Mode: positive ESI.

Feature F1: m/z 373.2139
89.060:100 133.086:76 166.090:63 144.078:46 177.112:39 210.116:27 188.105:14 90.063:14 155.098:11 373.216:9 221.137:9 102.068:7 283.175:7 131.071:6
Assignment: Reads as magnesium adduct ion (MgC11H33N4O8+). RT 3.2 min.

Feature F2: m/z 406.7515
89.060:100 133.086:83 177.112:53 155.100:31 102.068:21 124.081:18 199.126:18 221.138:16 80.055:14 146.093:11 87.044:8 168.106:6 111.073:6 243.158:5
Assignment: Low-mass fragments fit 89.060 C4H9O2+, 87.044 C4H7O2+. Possible markers: 89.060 (polyethylene glycol unit). Formula: undetermined. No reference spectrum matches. RT 3.3 min.

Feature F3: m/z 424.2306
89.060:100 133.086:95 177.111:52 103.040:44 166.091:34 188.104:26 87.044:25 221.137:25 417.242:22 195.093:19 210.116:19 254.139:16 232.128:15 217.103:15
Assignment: Reads as magnesium adduct ion (MgC16H37N4O5Cl+). RT 3.3 min.

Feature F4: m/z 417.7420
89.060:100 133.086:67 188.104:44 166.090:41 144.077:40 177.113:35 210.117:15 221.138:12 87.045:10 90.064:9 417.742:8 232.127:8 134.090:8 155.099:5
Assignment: Low-mass fragments fit 89.060 C4H9O2+. Possible markers: 89.060 (polyethylene glycol unit). Formula: undetermined. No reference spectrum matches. RT 3.3 min.

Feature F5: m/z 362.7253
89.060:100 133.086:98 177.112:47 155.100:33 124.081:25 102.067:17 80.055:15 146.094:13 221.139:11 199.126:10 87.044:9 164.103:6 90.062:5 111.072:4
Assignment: Low-mass fragments fit 89.060 C4H9O2+, 87.044 C4H7O2+. Possible markers: 89.060 (polyethylene glycol unit). Formula: undetermined. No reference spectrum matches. RT 3.2 min.

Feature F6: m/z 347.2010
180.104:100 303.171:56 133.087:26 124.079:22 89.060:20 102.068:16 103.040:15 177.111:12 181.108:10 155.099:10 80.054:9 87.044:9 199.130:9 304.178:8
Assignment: Low-mass fragments fit 89.060 C4H9O2+, 87.044 C4H7O2+. Possible markers: 89.060 (polyethylene glycol unit). Formula: undetermined. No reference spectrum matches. RT 3.2 min.

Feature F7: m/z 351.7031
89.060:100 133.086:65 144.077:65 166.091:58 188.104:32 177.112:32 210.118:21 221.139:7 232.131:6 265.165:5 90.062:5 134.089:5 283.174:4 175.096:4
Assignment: Low-mass fragments fit 144.077 C5H10N3O2+, 89.060 C4H9O2+. Possible markers: 89.060 (polyethylene glycol unit). Formula: undetermined. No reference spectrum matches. RT 3.1 min.

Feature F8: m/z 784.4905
784.490:100[C34H74NO18+ (precursor)] 133.086:37 89.060:36[C4H9O2+ from *CCOCCO] 177.112:19 767.461:18 768.467:11 87.043:7 131.069:4 221.140:4[C10H21O5+ from *CCOCCOCCOCCOCCO] 175.100:3 90.065:2 178.116:2 134.090:2 135.090:2
Assignment: [M+NH4]+ of C34H70O18, probably HO-PEG17-OH, OCCOCCOCCOCCOCCOCCOCCOCCOCCOCCOCCOCCOCCOCCOCCOCCOCCO. Likely class: Organooxygen compounds. RT 3.3 min.
Chance of each structure for C34H70O18 [M+NH4]+: HO-PEG17-OH, OCCOCCOCCOCCOCCOCCOCCOCCOCCOCCOCCOCCOCCOCCOCCOCCOCCO (80%); not listed (20%)

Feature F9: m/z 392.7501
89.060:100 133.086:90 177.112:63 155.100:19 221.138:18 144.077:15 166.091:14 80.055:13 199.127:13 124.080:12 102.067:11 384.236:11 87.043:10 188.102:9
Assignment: Low-mass fragments fit 144.077 C5H10N3O2+, 89.060 C4H9O2+. Possible markers: 89.060 (polyethylene glycol unit). Formula: undetermined. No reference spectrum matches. RT 3.2 min.

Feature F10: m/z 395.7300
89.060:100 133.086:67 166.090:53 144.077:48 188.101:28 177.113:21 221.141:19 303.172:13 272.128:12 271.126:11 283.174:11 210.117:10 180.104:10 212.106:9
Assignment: Low-mass fragments fit 144.077 C5H10N3O2+, 89.060 C4H9O2+. Possible markers: 89.060 (polyethylene glycol unit). Formula: undetermined. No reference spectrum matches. RT 3.3 min.

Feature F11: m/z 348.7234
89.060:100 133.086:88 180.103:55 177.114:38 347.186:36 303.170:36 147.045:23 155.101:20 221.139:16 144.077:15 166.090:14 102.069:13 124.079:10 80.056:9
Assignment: Low-mass fragments fit 144.077 C5H10N3O2+, 89.060 C4H9O2+. Possible markers: 89.060 (polyethylene glycol unit). Formula: undetermined. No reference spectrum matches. RT 3.1 min.

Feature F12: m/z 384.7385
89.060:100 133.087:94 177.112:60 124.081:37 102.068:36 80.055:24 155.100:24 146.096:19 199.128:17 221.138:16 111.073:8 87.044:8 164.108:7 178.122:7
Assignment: Low-mass fragments fit 89.060 C4H9O2+, 87.044 C4H7O2+. Possible markers: 89.060 (polyethylene glycol unit). Formula: undetermined. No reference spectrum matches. RT 3.3 min.

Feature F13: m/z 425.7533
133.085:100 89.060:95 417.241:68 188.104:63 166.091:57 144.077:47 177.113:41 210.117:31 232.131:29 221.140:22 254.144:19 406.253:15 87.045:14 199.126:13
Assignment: Low-mass fragments fit 144.077 C5H10N3O2+, 89.060 C4H9O2+. Possible markers: 89.060 (polyethylene glycol unit). Formula: undetermined. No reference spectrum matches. RT 3.3 min.

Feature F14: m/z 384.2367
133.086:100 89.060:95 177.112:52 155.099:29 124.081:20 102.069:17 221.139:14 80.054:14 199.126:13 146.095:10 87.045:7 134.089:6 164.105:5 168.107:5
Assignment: Low-mass fragments fit 89.060 C4H9O2+, 87.045 C4H7O2+. Possible markers: 89.060 (polyethylene glycol unit). Formula: undetermined. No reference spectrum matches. RT 3.2 min.

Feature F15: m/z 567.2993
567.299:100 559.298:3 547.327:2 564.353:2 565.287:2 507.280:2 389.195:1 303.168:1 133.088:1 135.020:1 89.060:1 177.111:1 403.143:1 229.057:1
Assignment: Best ion formula, uncertain: C24H48NaO13+. Another ion of the same compound would help confirm this. RT 3.2 min.

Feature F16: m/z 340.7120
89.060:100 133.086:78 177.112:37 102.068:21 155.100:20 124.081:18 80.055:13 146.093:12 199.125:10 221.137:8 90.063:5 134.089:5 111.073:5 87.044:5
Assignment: Low-mass fragments fit 89.060 C4H9O2+. Possible markers: 89.060 (polyethylene glycol unit). Formula: undetermined. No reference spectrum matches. RT 3.1 min.

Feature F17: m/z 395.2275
89.060:100[C4H9O2+] 133.086:77 166.091:38 177.111:36 144.077:27 188.104:20 221.139:20[C10H21O5+ loss of C8H14O4] 210.116:13 155.098:11 102.068:7 232.132:7 254.145:6 283.171:6 395.226:6[C18H35O9+ (precursor)]
Assignment: Best ion formula, uncertain: C18H35O9+. Another ion of the same compound would help confirm this. RT 3.3 min.

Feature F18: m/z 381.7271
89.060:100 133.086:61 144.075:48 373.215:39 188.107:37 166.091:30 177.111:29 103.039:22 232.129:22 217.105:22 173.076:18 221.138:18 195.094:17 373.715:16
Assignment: Low-mass fragments fit 103.039 C4H7O3+, 89.060 C4H9O2+. Possible markers: 89.060 (polyethylene glycol unit). Formula: undetermined. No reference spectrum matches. RT 3.2 min.

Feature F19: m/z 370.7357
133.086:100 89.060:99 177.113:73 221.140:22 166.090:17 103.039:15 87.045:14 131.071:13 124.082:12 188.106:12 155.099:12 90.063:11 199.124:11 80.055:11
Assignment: Low-mass fragments fit 131.071 C6H11O3+, 103.039 C4H7O3+, 89.060 C4H9O2+. Possible markers: 89.060 (polyethylene glycol unit). Formula: undetermined. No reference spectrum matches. RT 3.2 min.

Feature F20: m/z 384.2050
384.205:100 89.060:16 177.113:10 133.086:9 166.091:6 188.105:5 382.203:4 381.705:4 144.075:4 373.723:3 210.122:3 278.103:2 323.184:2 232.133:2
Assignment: Low-mass fragments fit 89.060 C4H9O2+. Possible markers: 89.060 (polyethylene glycol unit). Formula: undetermined. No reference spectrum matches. RT 3.2 min.

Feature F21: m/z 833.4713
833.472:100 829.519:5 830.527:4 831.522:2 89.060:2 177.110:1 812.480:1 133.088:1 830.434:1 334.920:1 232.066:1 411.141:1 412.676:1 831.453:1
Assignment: Best ion formula, uncertain: C36H74NaO19+. Another ion of the same compound would help confirm this. RT 3.3 min.

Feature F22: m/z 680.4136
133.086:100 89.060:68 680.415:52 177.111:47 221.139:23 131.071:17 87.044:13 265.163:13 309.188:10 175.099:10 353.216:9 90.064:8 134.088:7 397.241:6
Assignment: Low-mass fragments fit 131.071 C6H11O3+, 89.060 C4H9O2+, 87.044 C4H7O2+. Possible markers: 89.060 (polyethylene glycol unit). Formula: undetermined. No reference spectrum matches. RT 3.1 min.

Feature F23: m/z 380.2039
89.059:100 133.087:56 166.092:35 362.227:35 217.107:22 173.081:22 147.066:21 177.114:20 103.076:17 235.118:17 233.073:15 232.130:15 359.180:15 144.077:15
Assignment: Low-mass fragments fit 173.081 C8H13O4+, 147.066 C7H7N4+. Formula: undetermined. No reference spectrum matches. RT 3.2 min.

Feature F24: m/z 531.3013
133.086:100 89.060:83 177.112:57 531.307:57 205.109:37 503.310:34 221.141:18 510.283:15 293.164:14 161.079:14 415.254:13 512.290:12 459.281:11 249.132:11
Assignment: Low-mass fragments fit 89.060 C4H9O2+. Possible markers: 89.060 (polyethylene glycol unit). Formula: undetermined. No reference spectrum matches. RT 3.1 min.

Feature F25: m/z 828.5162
828.516:100[C36H78NO19+ (precursor)] 133.086:45 89.060:32[C4H9O2+] 177.111:12 811.487:9 812.479:5 90.065:3 87.045:3[C4H7O2+] 265.164:3 117.091:2[C6H13O2+] 505.233:2 175.093:2 530.352:2 131.067:2
Assignment: [M+NH4]+ of C36H74O19; best candidate, uncertain: OCCOCCOCCOCCOCCOCCOCCOCCOCCOCCOCCOCCOCCOCCOCCOCCOCCOCCO. Likely class: Organooxygen compounds. RT 3.3 min.
Chance of each structure for C36H74O19 [M+NH4]+: OCCOCCOCCOCCOCCOCCOCCOCCOCCOCCOCCOCCOCCOCCOCCOCCOCCOCCO (62%); not listed (38%)

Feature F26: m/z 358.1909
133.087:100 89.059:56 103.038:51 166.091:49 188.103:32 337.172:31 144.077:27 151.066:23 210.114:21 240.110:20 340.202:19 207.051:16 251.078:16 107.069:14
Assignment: Reads as magnesium adduct ion (MgC10H30N4O8+). RT 3.2 min.

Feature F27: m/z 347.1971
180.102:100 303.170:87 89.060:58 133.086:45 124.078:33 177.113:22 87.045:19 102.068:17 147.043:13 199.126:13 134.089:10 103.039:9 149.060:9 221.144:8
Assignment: Low-mass fragments fit 103.039 C4H7O3+, 89.060 C4H9O2+, 87.045 C4H7O2+. Possible markers: 89.060 (polyethylene glycol unit). Ranked ion formulas (unconfirmed): C19H27N2O4+, score 0.29. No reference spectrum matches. RT 3.2 min.

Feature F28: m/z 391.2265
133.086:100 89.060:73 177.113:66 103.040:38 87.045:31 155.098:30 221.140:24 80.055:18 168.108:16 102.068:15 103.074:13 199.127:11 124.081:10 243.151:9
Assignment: Reads as magnesium adduct ion (MgC14H36N2O7Na+). RT 3.3 min.

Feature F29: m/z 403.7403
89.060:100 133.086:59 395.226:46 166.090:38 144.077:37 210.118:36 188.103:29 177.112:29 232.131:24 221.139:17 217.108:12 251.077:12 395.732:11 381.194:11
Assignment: Low-mass fragments fit 144.077 C5H10N3O2+, 89.060 C4H9O2+. Possible markers: 89.060 (polyethylene glycol unit). Formula: undetermined. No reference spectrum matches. RT 3.3 min.

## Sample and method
Sample origin: Homo sapiens
MS platform: maXis impact HD
Study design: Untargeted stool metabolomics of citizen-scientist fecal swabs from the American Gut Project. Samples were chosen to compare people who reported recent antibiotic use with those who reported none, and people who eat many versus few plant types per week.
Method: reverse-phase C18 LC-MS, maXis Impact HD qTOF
Material: stool (fecal swab)
Extract: 90% ethanol-water
Study: American Gut Phase 1 - Metabolomics
Accession: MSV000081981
